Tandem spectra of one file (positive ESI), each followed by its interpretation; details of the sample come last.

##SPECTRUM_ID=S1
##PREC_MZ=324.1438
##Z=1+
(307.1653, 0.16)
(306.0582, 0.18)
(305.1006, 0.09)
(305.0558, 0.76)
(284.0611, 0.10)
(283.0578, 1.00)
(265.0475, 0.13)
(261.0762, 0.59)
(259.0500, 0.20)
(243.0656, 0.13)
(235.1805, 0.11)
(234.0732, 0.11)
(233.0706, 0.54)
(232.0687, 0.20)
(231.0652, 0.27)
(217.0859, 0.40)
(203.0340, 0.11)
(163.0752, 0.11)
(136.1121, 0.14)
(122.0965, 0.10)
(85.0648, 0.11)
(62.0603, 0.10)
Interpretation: Reads as metal adduct ion. (p = 0.55). It comes off at 3.5 min.

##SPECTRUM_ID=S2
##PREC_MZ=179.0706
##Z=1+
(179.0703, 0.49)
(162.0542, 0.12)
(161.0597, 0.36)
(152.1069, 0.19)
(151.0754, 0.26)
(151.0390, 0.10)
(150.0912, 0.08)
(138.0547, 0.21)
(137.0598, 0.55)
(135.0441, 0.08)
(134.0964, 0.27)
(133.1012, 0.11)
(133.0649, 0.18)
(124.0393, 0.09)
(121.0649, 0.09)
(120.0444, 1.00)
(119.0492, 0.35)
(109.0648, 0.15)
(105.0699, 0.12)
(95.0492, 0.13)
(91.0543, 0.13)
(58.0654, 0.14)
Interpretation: Mass differences fit H2O to 161.0597, CO to 151.0754, C2H2O to 137.0598, C2H4O2 to 119.0492. Ion C10H11O3+, likely [M+H]+ of C10H10O3; structure open. (p = 0.87). It comes off at 3.5 min.

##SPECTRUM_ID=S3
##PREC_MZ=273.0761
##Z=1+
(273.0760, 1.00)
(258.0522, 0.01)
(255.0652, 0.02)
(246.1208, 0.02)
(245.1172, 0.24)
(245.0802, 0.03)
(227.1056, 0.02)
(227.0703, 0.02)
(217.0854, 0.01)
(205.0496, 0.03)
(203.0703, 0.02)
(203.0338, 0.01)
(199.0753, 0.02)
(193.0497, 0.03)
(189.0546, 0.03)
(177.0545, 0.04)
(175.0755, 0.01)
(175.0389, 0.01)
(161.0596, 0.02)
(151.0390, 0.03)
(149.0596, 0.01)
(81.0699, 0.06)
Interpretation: Mass differences fit CO to 245.0802. Ion C15H13O5+, likely [M+H]+ of C15H12O5; structure open. It comes off at 3.5 min.

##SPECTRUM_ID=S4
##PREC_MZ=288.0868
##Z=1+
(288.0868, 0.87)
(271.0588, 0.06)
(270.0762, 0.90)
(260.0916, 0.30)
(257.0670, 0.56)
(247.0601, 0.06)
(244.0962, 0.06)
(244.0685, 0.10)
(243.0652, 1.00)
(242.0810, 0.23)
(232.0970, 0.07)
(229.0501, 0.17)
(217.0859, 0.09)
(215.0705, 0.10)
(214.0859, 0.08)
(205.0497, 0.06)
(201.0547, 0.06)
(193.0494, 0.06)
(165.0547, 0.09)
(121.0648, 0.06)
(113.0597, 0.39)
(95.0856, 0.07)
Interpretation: Mass differences fit H2O to 270.0762, CO to 260.0916, CH3NO to 243.0652, CH2O2 to 242.0810. Ion C15H14NO5+, likely [M+H]+ of C15H13NO5; structure open. (p = 0.73). It comes off at 3.5 min.

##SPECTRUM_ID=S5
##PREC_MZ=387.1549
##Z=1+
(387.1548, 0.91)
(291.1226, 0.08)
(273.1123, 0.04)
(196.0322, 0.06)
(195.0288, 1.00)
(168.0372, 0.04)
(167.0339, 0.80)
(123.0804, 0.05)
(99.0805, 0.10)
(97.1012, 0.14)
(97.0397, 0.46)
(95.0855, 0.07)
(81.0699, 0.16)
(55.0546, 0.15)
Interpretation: Ion C20H23N2O6+, likely [M+H]+ of C20H22N2O6; structure open. (p = 0.85). It comes off at 3.5 min.

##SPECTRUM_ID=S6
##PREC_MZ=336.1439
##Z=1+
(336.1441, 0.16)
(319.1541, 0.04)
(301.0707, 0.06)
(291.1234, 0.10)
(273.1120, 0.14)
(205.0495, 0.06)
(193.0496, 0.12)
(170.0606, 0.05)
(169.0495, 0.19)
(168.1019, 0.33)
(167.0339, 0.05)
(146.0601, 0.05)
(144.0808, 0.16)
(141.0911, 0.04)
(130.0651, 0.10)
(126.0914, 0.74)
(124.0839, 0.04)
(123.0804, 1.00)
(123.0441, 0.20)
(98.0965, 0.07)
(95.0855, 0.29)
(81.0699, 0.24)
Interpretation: Mass differences fit CH3NO to 291.1234. Ion C17H22NO6+, likely [M+H]+ of C17H21NO6; structure open. (p = 0.90). It comes off at 3.5 min.
Possible structures for C17H21NO6 [M+H]+ (probability): 22% CC1CCCC(NC=O)CC(=O)c2c(O)cc(O)cc2CC(=O)O1 (in silico); 78% none of these

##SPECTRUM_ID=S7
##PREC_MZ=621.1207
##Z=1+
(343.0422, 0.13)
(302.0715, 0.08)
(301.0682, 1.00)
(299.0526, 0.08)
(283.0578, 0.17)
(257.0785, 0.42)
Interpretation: Best ion formula, uncertain: C29H26NaO14+. This ion alone may not settle the call. (p = 0.74). It comes off at 3.5 min.

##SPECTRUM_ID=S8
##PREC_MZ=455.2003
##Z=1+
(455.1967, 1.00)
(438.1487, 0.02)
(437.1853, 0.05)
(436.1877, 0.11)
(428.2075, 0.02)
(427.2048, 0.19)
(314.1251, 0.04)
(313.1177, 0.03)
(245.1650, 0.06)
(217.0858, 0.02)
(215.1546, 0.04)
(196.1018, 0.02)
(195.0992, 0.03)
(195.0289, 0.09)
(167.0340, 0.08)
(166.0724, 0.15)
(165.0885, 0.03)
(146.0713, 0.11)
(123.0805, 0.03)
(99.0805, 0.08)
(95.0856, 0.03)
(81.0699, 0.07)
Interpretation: Mass differences fit CO to 427.2048. By mass alone: 166.0724 C6H8N5O+, 146.0713 C8H8N3+, 123.0805 C8H11O+, 99.0805 C6H11O+, 95.0856 C7H11+, 81.0699 C6H9+. No confident formula. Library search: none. It comes off at 3.5 min.

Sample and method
Sample origin: Alternaria
Acquired on: Q Exactive
Method: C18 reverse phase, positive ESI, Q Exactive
Time: 3 weeks
Material: fungal culture extract
Extract: ethyl acetate
Data set: Chemical and Genetic Fungal Diversity
Tags: LCMS, ALTERNARIA
MassIVE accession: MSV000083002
